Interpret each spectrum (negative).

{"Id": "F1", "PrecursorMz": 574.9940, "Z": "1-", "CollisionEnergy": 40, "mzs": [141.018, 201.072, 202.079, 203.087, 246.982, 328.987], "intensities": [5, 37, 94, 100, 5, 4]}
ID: Tentative formulas, best first: C17H12N4O17P- 0.09. Retention time: 2.7 min.

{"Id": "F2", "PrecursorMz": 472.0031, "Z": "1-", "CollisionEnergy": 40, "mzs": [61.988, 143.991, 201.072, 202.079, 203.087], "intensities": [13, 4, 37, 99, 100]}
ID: Reads as copper adduct ion (CuC14H16N3O10Na-). Confidence 0.63. Retention time: 2.5 min.

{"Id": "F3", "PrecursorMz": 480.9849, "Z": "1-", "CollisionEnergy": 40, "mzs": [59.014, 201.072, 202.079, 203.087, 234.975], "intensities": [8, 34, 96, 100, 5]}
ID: Reads as copper adduct ion (CuC16H17NO10Cl-). Confidence 0.62. Retention time: 2.7 min.

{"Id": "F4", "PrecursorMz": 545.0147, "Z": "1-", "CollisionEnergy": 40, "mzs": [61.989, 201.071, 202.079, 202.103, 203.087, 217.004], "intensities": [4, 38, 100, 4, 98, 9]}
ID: Tentative formulas, best first: C14H19N4O13P2S- 0.13. Retention time: 2.4 min.

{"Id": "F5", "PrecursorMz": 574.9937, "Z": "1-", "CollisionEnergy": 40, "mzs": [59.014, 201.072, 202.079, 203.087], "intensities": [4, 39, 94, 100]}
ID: Tentative formulas, best first: C16H16O21P- 0.31; C17H12N4O17P- 0.24. Retention time: 2.3 min.

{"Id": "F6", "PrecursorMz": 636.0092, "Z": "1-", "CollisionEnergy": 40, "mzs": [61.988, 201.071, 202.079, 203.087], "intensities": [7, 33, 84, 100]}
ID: Tentative formulas, best first: C17H19NO23P- 0.46. Retention time: 2.3 min.

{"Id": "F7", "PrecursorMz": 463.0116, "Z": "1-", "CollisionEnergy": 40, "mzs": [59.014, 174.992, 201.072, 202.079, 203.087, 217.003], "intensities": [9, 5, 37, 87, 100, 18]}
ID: By mass alone: 59.014 C2H3O2-. Tentative formulas, best first: C17H12N4O8PS- 0.12. Retention time: 2.6 min.

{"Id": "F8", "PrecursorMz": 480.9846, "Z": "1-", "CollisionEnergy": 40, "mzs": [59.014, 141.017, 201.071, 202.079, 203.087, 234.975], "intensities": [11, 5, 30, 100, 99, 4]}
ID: Reads as copper adduct ion (CuC16H17NO10Cl-). Confidence 0.62. Retention time: 2.4 min.

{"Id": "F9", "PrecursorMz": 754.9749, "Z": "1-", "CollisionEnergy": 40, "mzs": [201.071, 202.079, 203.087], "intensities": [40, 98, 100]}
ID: Tentative formulas, best first: C21H17N4O23P2- 0.11. Retention time: 2.6 min.

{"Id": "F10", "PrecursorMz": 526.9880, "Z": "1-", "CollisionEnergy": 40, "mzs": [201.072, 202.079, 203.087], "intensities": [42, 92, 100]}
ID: Tentative formulas, best first: C19H12O16P- 0.22. Retention time: 2.7 min.

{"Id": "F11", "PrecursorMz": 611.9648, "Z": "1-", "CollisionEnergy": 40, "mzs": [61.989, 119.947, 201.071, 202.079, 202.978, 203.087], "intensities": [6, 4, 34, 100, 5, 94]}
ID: Tentative formulas, best first: C14H16NO22P2- 0.10. Retention time: 2.8 min.

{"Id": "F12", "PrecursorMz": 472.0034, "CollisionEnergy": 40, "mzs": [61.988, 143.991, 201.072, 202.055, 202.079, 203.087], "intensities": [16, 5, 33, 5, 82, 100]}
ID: Reads as copper adduct ion (CuC14H16N3O10Na-). Confidence 0.63. Retention time: 2.6 min.

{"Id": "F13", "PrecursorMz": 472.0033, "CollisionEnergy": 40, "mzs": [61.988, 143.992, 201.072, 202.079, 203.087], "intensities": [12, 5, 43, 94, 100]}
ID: Reads as copper adduct ion (CuC14H16N3O10Na-). Confidence 0.63. Retention time: 2.7 min.

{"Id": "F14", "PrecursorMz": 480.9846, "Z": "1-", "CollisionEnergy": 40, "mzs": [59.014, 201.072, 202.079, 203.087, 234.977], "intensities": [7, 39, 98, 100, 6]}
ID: Reads as copper adduct ion (CuC16H17NO10Cl-). Confidence 0.62. Retention time: 2.3 min.

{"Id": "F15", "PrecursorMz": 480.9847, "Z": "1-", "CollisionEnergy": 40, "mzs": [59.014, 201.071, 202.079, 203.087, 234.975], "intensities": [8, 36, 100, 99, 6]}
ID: Reads as copper adduct ion (CuC16H17NO10Cl-). Confidence 0.62. Retention time: 2.6 min.

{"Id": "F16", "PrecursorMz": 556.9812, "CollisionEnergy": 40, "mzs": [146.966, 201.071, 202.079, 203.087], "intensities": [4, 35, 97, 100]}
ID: Tentative formulas, best first: C19H13N2O14S2- 0.09. Retention time: 2.4 min.

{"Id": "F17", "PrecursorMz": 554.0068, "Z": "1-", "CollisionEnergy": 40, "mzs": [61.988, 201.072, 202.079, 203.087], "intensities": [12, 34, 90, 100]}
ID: Tentative formulas, best first: C20H12NO18- 0.14. Retention time: 2.5 min.

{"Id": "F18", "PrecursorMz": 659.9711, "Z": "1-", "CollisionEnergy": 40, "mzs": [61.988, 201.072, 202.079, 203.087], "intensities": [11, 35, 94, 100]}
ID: Tentative formulas, best first: C18H15NO24P- 0.16. Retention time: 2.6 min.

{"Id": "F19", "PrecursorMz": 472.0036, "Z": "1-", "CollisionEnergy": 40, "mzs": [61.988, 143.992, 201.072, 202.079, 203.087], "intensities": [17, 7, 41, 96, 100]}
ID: Reads as copper adduct ion (CuC14H16N3O10Na-). Confidence 0.63. Retention time: 2.3 min.

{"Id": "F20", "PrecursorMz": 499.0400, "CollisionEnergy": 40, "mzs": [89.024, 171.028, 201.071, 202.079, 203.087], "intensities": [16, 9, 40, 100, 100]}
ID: Reads as copper adduct ion (CuC13H25N2O12Cl-). Confidence 0.60. Retention time: 2.8 min.

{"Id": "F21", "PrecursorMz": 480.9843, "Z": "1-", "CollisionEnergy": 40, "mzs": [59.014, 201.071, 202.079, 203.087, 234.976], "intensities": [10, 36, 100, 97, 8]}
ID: Reads as copper adduct ion (CuC16H17NO10Cl-). Confidence 0.62. Retention time: 2.6 min.

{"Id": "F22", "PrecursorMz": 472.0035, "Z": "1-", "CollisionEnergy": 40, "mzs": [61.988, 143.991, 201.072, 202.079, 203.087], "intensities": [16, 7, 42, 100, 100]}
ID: Reads as copper adduct ion (CuC14H16N3O10Na-). Confidence 0.63. Retention time: 2.4 min.

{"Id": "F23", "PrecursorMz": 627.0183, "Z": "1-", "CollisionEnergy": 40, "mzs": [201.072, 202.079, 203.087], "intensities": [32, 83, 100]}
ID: Tentative formulas, best first: C17H15N4O22- 0.10. Retention time: 2.3 min.

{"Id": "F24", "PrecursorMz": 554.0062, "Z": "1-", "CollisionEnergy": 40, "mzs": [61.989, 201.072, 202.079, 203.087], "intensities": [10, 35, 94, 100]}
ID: Tentative formulas, best first: C20H12NO18- 0.71. Retention time: 2.4 min.

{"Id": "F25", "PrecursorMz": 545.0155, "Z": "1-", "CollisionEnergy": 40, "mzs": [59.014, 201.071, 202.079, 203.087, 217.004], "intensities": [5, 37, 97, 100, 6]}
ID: By mass alone: 59.014 C2H3O2-. Tentative formulas, best first: C22H15N2O11P2- 0.14. Retention time: 2.3 min.

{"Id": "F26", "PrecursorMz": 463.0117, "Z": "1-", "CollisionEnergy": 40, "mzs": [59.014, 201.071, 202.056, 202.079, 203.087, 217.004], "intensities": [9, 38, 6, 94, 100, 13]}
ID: By mass alone: 59.014 C2H3O2-. Tentative formulas, best first: C17H12N4O8PS- 0.24. Retention time: 2.4 min.

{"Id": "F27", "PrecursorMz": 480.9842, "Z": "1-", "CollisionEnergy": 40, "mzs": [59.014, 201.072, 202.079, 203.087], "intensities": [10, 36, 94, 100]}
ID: Reads as copper adduct ion (CuC16H17NO10Cl-). Confidence 0.62. Retention time: 2.5 min.

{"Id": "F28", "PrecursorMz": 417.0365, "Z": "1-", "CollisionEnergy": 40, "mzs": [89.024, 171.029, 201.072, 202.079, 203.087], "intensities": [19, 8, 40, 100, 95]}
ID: By mass alone: 89.024 C3H5O3-. Tentative formulas, best first: C13H15N4O8P2- 0.43. Retention time: 2.9 min.

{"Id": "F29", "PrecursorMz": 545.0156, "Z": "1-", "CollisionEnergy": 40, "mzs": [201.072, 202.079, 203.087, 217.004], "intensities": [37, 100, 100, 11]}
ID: Tentative formulas, best first: C22H15N2O11P2- 0.22. Retention time: 2.6 min.

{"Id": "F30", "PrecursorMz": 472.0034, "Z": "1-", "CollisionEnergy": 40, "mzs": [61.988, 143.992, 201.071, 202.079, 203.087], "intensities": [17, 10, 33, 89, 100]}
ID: Reads as copper adduct ion (CuC14H16N3O10Na-). Confidence 0.63. Retention time: 2.5 min.

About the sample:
Acquired on: Thermo Orbitrap Exploris 120
Method: QC scan range m/z 390-1050
Run type: pooled QC
Sample: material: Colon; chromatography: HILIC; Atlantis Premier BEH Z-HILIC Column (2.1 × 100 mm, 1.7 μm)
Dataset: Untargeted metabolomics of the colon tissues from TIGARf/f mice and TIGARf/fVil1-Cre mice
